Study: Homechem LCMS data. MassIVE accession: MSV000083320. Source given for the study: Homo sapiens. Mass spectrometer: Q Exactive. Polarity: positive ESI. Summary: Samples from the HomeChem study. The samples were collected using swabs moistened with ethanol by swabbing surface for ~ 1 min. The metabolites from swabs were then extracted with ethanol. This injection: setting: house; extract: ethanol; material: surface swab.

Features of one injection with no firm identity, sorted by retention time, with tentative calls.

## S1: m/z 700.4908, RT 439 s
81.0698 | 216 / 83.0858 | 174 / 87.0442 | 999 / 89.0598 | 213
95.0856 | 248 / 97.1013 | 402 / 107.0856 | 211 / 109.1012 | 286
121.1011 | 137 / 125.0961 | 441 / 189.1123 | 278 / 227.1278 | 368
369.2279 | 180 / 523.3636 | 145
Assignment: Probably PA 35:4, C38H67O8P, as [M+NH4]+.
Peaks: 81.0698: C6H9+; 83.0858: C6H11+; 87.0442: C4H7O2+; 95.0856: C7H11+; 97.1013: C7H13+; 107.0856: C8H11+; 109.1012: C8H13+; 121.1011: C9H13+; 125.0961: C8H13O+; 189.1123: C9H17O4+; 227.1278: C12H19O4+

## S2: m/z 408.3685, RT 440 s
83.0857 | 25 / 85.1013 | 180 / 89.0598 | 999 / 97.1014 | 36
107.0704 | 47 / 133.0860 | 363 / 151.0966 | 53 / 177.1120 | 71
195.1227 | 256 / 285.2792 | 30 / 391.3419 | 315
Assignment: [M+NH4]+ of C22H46O5; a weak lead is 2-[2-[2-(2-tetradecoxyethoxy)ethoxy]ethoxy]ethanol, CCCCCCCCCCCCCCOCCOCCOCCOCCO or something close to it. Likely class: Organooxygen compounds.
Peaks: 85.1013: C6H13+; 107.0704: C4H11O3+; 151.0966: C6H15O4+; 195.1227: C8H19O5+; 391.3419: C22H47O5+
Candidates for C22H46O5 [M+NH4]+, with the chance of each: 2-[2-[2-(2-tetradecoxyethoxy)ethoxy]ethoxy]ethanol, CCCCCCCCCCCCCCOCCOCCOCCOCCO, p=0.69; not listed, p=0.31

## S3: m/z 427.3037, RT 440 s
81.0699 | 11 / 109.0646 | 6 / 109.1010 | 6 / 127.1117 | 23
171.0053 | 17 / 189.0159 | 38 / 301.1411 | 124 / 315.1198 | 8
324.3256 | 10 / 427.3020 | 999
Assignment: Fragments with one fitting formula: 127.1117 C8H15O+, 81.0699 C6H9+.

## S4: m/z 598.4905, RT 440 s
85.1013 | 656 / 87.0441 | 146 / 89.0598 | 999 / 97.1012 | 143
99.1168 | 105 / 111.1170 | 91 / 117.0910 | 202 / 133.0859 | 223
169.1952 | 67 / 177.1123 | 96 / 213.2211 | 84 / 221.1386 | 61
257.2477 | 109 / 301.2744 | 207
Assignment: C31H68NO9+; most likely C31H64O9 as [M+NH4]+. No structure assigned. Likely class: Organooxygen compounds.
Peaks: 85.1013: C6H13+; 87.0441: C4H7O2+; 97.1012: C7H13+; 99.1168: C7H15+; 111.1170: C8H15+; 117.0910: C6H13O2+; 169.1952: C12H25+; 213.2211: C14H29O+; 257.2477: C16H33O2+; 301.2744: C18H37O3+
Candidates for C31H64O9 [M+NH4]+, with the chance of each: CCCCCCCCCCCCOCCOCCOCCOCCOCCOCCOCCOCCOC(C)C, p=0.09; CCCCCCCCCCCCOCC(C)OCC(C)OCC(C)OCCOCCOCCOCCOCCO, p=0.04; not listed, p=0.87

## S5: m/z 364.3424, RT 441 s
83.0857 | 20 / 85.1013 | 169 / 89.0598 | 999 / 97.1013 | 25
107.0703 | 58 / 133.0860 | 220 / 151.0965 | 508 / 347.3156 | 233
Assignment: [M+NH4]+ of C20H42O4; a weak lead is 2-[2-(2-tetradecoxyethoxy)ethoxy]ethanol, CCCCCCCCCCCCCCOCCOCCOCCO or something close to it. Likely class: Organooxygen compounds.
Peaks: 85.1013: C6H13+; 107.0703: C4H11O3+; 151.0965: C6H15O4+; 347.3156: C20H43O4+
Candidates for C20H42O4 [M+NH4]+, with the chance of each: 2-[2-(2-tetradecoxyethoxy)ethoxy]ethanol, CCCCCCCCCCCCCCOCCOCCOCCO, p=0.61; not listed, p=0.39

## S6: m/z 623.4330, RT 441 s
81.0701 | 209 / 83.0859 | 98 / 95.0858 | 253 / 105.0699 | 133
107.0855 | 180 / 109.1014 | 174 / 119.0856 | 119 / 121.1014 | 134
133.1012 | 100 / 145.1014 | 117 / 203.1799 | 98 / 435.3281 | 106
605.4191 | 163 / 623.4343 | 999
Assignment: Candidate ion formulas, none certain: C39H59O6+, score 0.52. Assuming C39H59O6+: assigned ions: 605.4191 C39H57O5+, 203.1799 C15H23+, 145.1014 C11H13+, 133.1012 C10H13+, 121.1014 C9H13+, 119.0856 C9H11+, 109.1014 C8H13+, 107.0855 C8H11+, 105.0699 C8H9+, 95.0858 C7H11+, 83.0859 C6H11+, 81.0701 C6H9+.

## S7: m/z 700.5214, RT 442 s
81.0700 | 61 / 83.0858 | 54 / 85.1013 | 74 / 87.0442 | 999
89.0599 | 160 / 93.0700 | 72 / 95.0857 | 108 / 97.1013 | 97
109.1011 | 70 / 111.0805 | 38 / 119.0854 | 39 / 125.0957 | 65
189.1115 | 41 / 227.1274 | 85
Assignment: C35H74NO12+; most likely C35H70O12 as [M+NH4]+. No structure assigned. This scan alone may not settle the call.
Peaks: 81.0700: C6H9+; 83.0858: C6H11+; 85.1013: C6H13+; 87.0442: C4H7O2+; 89.0599: C4H9O2+; 93.0700: C7H9+; 95.0857: C7H11+; 97.1013: C7H13+; 109.1011: C8H13+; 125.0957: C8H13O+; 189.1115: C9H17O4+; 227.1274: C12H19O4+

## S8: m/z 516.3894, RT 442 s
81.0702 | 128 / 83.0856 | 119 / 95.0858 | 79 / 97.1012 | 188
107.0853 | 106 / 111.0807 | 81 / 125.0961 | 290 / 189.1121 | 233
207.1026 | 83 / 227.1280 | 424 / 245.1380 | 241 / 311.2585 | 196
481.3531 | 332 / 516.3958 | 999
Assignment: Candidate ion formulas, none certain: C28H54NO7+, score 0.85. Assuming C28H54NO7+: peaks explained: 481.3531 C28H49O6+, 311.2585 C19H35O3+, 245.1380 C12H21O5+, 227.1280 C12H19O4+, 189.1121 C9H17O4+, 125.0961 C8H13O+, 111.0807 C7H11O+, 107.0853 C8H11+, 97.1012 C7H13+, 95.0858 C7H11+, 83.0856 C6H11+, 81.0702 C6H9+. Mass differences fit H2O + NH3 to 481.3531.

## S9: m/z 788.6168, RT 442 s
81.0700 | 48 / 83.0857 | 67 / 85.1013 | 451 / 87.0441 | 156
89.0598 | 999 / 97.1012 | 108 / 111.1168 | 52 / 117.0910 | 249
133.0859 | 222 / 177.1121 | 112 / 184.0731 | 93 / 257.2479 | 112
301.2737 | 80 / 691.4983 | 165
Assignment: Fragments with one fitting formula: 133.0859 C6H13O3+, 117.0910 C6H13O2+, 111.1168 C8H15+, 97.1012 C7H13+, 89.0598 C4H9O2+, 87.0441 C4H7O2+, 85.1013 C6H13+, 83.0857 C6H11+. Often a marker: 133.0859 (polyethylene glycol unit), 89.0598 (polyethylene glycol unit); isomers are possible.

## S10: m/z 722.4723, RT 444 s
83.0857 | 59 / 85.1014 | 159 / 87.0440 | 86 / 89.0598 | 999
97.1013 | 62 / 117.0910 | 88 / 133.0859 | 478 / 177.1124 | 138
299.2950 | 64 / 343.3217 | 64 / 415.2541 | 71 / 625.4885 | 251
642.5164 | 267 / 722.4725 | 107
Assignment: Ion formula probably C38H70NNaO8P+. This ion alone may not settle the call.
Peaks: 83.0857: C6H11+; 85.1014: C6H13+; 87.0440: C4H7O2+; 97.1013: C7H13+; 117.0910: C6H13O2+; 299.2950: C19H39O2+; 343.3217: C21H43O3+; 722.4725: C38H70NNaO8P+ precursor

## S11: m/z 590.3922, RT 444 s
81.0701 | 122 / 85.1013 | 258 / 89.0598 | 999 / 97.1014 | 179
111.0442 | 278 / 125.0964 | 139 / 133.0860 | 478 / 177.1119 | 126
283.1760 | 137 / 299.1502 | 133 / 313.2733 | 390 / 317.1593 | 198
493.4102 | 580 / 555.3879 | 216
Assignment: Ion formula probably C30H56NO10+.
Peaks: 81.0701: C6H9+; 85.1013: C6H13+; 89.0598: C4H9O2+; 97.1014: C7H13+; 111.0442: C6H7O2+; 125.0964: C8H13O+; 133.0860: C6H13O3+; 177.1119: C8H17O4+; 283.1760: C12H27O7+; 313.2733: C19H37O3+; 317.1593: C15H25O7+

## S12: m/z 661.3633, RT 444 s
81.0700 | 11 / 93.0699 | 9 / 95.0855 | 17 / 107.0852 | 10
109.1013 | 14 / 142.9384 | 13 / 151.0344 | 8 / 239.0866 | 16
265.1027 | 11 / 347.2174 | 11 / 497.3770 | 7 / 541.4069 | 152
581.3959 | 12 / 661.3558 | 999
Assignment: Fragments with one fitting formula: 109.1013 C8H13+, 107.0852 C8H11+, 95.0855 C7H11+, 93.0699 C7H9+, 81.0700 C6H9+.

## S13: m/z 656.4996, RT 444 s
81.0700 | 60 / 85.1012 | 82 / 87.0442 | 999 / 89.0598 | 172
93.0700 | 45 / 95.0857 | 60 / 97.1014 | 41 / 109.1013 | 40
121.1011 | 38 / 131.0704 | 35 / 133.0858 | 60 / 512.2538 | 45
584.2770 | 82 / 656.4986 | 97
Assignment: Candidate ion formulas, none certain: C39H66N3O5+, score 0.23. Fragments with one fitting formula: 133.0858 C6H13O3+, 95.0857 C7H11+, 89.0598 C4H9O2+, 87.0442 C4H7O2+, 85.1012 C6H13+, 81.0700 C6H9+. Often a marker: 89.0598 (polyethylene glycol unit); isomers are possible.

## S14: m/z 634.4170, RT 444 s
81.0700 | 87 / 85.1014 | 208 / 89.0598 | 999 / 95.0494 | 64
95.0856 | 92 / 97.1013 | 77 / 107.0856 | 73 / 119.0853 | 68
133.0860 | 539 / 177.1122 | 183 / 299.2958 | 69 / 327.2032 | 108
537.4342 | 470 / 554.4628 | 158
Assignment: C29H64NO11S+; most likely C29H60O11S as [M+NH4]+. No structure assigned.
Peaks: 81.0700: C6H9+; 85.1014: C6H13+; 89.0598: C4H9O2+; 95.0494: C6H7O+; 95.0856: C7H11+; 97.1013: C7H13+; 107.0856: C8H11+; 119.0853: C9H11+; 133.0860: C6H13O3+; 177.1122: C8H17O4+; 327.2032: C17H29NO5+•; 537.4342: C29H61O8+
Candidates for C29H60O11S [M+NH4]+, with the chance of each: CCCCCCCCCCCCCCCOCCOCCOCCOCCOCCOCCOCCOS(=O)(=O)O (in silico), p=0.15; not listed, p=0.85

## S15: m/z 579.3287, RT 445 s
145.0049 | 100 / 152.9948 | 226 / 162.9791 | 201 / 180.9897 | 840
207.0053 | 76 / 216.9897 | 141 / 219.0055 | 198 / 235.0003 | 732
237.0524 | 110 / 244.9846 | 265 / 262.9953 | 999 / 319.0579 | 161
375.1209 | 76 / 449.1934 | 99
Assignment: Ion formula probably C28H52O10P+.
Peaks: 145.0049: C5H6O3P+; 152.9948: C3H6O5P+; 162.9791: C4H4O5P+; 180.9897: C4H6O6P+; 207.0053: C6H8O6P+; 216.9897: C7H6O6P+; 219.0055: C7H8O6P+; 235.0003: C7H8O7P+; 237.0524: C8H14O6P+; 244.9846: C8H6O7P+; 262.9953: C8H8O8P+; 449.1934: C20H34O9P+

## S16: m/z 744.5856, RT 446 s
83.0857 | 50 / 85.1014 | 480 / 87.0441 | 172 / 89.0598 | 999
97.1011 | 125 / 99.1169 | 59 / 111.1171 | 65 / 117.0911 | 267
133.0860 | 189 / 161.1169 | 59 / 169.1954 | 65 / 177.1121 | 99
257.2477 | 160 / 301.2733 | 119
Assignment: [M+NH4]+ of C38H78O12; a weak lead is CCCCCCCCCCCCCCCCOCCOCCOCCOCCOCCOCCOCCOCCOCCOCCOCCO or something close to it. Likely class: Organooxygen compounds.
Peaks: 83.0857: C6H11+; 85.1014: C6H13+; 87.0441: C4H7O2+; 89.0598: C4H9O2+; 97.1011: C7H13+; 99.1169: C7H15+; 111.1171: C8H15+; 117.0911: C6H13O2+; 133.0860: C6H13O3+; 161.1169: C8H17O3+; 169.1954: C12H25+; 177.1121: C8H17O4+; 257.2477: C16H33O2+; 301.2733: C18H37O3+

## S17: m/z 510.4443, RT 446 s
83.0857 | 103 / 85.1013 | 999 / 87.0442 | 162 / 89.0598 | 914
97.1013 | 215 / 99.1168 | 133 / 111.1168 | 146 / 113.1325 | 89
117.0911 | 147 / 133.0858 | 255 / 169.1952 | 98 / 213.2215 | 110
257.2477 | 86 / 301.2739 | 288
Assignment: Fragments with one fitting formula: 169.1952 C12H25+, 133.0858 C6H13O3+, 117.0911 C6H13O2+, 113.1325 C8H17+, 111.1168 C8H15+, 99.1168 C7H15+, 97.1013 C7H13+, 89.0598 C4H9O2+, 87.0442 C4H7O2+, 85.1013 C6H13+, 83.0857 C6H11+. Often a marker: 133.0858 (polyethylene glycol unit), 89.0598 (polyethylene glycol unit); isomers are possible.

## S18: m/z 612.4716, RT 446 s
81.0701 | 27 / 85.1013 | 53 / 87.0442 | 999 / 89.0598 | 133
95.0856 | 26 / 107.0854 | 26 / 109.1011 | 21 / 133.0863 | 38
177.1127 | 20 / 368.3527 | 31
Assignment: Fragments with one fitting formula: 89.0598 C4H9O2+, 87.0442 C4H7O2+, 85.1013 C6H13+.

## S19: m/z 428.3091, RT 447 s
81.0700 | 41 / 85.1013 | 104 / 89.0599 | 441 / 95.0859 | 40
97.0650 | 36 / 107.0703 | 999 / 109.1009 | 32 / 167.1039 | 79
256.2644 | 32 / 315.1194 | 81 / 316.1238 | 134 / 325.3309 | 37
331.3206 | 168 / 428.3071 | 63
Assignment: Fragments with one fitting formula: 107.0703 C4H11O3+, 89.0599 C4H9O2+, 85.1013 C6H13+. Often a marker: 89.0599 (polyethylene glycol unit); isomers are possible.

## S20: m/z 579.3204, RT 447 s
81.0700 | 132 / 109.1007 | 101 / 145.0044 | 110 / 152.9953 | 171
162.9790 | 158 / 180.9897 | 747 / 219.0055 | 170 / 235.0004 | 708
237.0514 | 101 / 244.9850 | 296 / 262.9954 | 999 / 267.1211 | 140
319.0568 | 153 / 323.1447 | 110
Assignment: Fragments with one fitting formula: 109.1007 C8H13+, 81.0700 C6H9+.

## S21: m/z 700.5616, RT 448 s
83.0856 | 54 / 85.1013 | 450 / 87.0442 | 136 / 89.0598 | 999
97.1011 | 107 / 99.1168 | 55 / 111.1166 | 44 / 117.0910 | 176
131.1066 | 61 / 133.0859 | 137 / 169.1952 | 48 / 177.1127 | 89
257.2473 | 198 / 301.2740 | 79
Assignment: Fragments with one fitting formula: 133.0859 C6H13O3+, 131.1066 C7H15O2+, 117.0910 C6H13O2+, 99.1168 C7H15+, 97.1011 C7H13+, 89.0598 C4H9O2+, 87.0442 C4H7O2+, 85.1013 C6H13+, 83.0856 C6H11+. Often a marker: 89.0598 (polyethylene glycol unit); isomers are possible.

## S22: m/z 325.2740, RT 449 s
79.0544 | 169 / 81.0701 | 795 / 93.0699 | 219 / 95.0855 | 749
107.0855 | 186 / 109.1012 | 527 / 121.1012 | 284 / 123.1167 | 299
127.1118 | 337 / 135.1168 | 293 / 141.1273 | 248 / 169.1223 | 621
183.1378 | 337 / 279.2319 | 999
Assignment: C20H37O3+; most likely C20H36O3 as [M+H]+. No structure assigned. Likely class: Fatty Acyls.
Peaks: 79.0544: C6H7+; 81.0701: C6H9+; 93.0699: C7H9+; 95.0855: C7H11+; 107.0855: C8H11+; 109.1012: C8H13+; 121.1012: C9H13+; 123.1167: C9H15+; 127.1118: C8H15O+; 135.1168: C10H15+; 141.1273: C9H17O+; 169.1223: C10H17O2+; 183.1378: C11H19O2+; 279.2319: C18H31O2+

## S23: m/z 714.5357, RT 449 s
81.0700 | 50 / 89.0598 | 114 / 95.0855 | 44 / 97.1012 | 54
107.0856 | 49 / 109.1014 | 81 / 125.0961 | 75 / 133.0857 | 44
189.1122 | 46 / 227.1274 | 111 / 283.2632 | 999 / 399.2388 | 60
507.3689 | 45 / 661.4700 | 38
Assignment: [M+NH4]+ of C36H72O12; a weak lead is CCCCCCCCCCCCCCCC(=O)OCCOCCOCCOCCOCCOCCOCCOCCOCCOCCO or something close to it. Likely class: Fatty Acyls. This scan alone may not settle the call.
Peaks: 81.0700: C6H9+; 89.0598: C4H9O2+; 95.0855: C7H11+; 97.1012: C7H13+; 107.0856: C8H11+; 109.1014: C8H13+; 125.0961: C8H13O+; 133.0857: C6H13O3+; 189.1122: C9H17O4+; 227.1274: C12H19O4+; 283.2632: C18H35O2+
Candidates for C36H72O12 [M+NH4]+, with the chance of each: CCCCCCCCCCCCCCCC(=O)OCCOCCOCCOCCOCCOCCOCCOCCOCCOCCO, p=0.66; not listed, p=0.34

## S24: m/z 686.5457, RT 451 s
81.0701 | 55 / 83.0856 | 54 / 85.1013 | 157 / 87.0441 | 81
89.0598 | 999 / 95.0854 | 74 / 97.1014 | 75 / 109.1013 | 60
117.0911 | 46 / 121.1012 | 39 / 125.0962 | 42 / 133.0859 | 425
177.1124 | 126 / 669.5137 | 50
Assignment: Fragments with one fitting formula: 133.0859 C6H13O3+, 109.1013 C8H13+, 97.1014 C7H13+, 95.0854 C7H11+, 89.0598 C4H9O2+, 87.0441 C4H7O2+, 85.1013 C6H13+, 83.0856 C6H11+, 81.0701 C6H9+. Often a marker: 133.0859 (polyethylene glycol unit), 89.0598 (polyethylene glycol unit); isomers are possible.

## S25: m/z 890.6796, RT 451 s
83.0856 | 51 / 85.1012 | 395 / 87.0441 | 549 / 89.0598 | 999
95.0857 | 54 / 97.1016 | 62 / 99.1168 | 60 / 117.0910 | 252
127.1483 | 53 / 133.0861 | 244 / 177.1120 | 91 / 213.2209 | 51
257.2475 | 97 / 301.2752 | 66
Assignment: [M+NH4]+ of C45H92O15; a weak lead is CCCCCCCCCCCCCCCCCOCCOCCOCCOCCOCCOCCOCCOCCOCCOCCOCCOCCOCCOCCO or something close to it. Likely class: Organooxygen compounds.
Peaks: 83.0856: C6H11+; 85.1012: C6H13+; 87.0441: C4H7O2+; 89.0598: C4H9O2+; 95.0857: C7H11+; 97.1016: C7H13+; 99.1168: C7H15+; 117.0910: C6H13O2+; 127.1483: C9H19+; 133.0861: C6H13O3+; 177.1120: C8H17O4+; 213.2209: C14H29O+; 257.2475: C16H33O2+

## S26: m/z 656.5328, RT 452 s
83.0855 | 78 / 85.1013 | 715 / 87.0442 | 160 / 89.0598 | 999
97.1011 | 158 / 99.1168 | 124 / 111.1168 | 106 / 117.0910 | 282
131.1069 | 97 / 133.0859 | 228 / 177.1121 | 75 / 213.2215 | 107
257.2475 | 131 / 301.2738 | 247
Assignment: [M+NH4]+ of C34H70O10; a weak lead is CCCCCCCCCCCCCCCCOCCOCCOCCOCCOCCOCCOCCOCCOCCO or something close to it. Likely class: Organooxygen compounds.
Peaks: 83.0855: C6H11+; 85.1013: C6H13+; 87.0442: C4H7O2+; 97.1011: C7H13+; 99.1168: C7H15+; 111.1168: C8H15+; 117.0910: C6H13O2+; 131.1069: C7H15O2+; 213.2215: C14H29O+; 257.2475: C16H33O2+; 301.2738: C18H37O3+

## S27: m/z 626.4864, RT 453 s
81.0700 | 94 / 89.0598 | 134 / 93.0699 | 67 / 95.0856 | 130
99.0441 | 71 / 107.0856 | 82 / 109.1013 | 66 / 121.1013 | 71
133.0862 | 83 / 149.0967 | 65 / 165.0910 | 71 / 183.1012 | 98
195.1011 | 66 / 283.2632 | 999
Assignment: Ion formula probably C32H68NO10+.
Peaks: 81.0700: C6H9+; 89.0598: C4H9O2+; 93.0699: C7H9+; 95.0856: C7H11+; 99.0441: C5H7O2+; 107.0856: C8H11+; 109.1013: C8H13+; 121.1013: C9H13+; 133.0862: C6H13O3+; 149.0967: C10H13O+; 165.0910: C10H13O2+; 183.1012: C10H15O3+; 195.1011: C11H15O3+; 283.2632: C18H35O2+
Candidates for C32H64O10 [M+NH4]+, with the chance of each: CCCCCCCCCCCCCCCC(=O)OCCOCCOCCOCCOCCOCCOCCOCCO, p=0.49; not listed, p=0.51

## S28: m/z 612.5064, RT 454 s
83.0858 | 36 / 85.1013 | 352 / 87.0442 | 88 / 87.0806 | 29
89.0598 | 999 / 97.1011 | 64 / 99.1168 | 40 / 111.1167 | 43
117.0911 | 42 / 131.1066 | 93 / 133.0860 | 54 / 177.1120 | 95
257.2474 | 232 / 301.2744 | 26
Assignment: [M+NH4]+ of C32H66O9; a weak lead is CCCCCCCCCCCCCCCCOCCOCCOCCOCCOCCOCCOCCOCCO or something close to it. Likely class: Organooxygen compounds.
Peaks: 85.1013: C6H13+; 87.0442: C4H7O2+; 97.1011: C7H13+; 111.1167: C8H15+; 117.0911: C6H13O2+; 131.1066: C7H15O2+; 257.2474: C16H33O2+

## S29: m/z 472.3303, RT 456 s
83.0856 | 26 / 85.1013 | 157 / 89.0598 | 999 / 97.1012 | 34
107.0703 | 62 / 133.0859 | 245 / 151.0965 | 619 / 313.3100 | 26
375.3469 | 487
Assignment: [M+NH4]+ of C22H46O7S; a weak lead is 2-[2-(2-hexadecoxyethoxy)ethoxy]ethyl hydrogen sulfate, CCCCCCCCCCCCCCCCOCCOCCOCCOS(=O)(=O)O or something close to it. Likely class: Organic sulfuric acids and derivatives.
Peaks: 85.1013: C6H13+; 89.0598: C4H9O2+; 107.0703: C4H11O3+; 133.0859: C6H13O3+; 151.0965: C6H15O4+; 375.3469: C22H47O4+
Candidates for C22H46O7S [M+NH4]+, with the chance of each: 2-[2-(2-hexadecoxyethoxy)ethoxy]ethyl hydrogen sulfate, CCCCCCCCCCCCCCCCOCCOCCOCCOS(=O)(=O)O, p=0.65; not listed, p=0.35
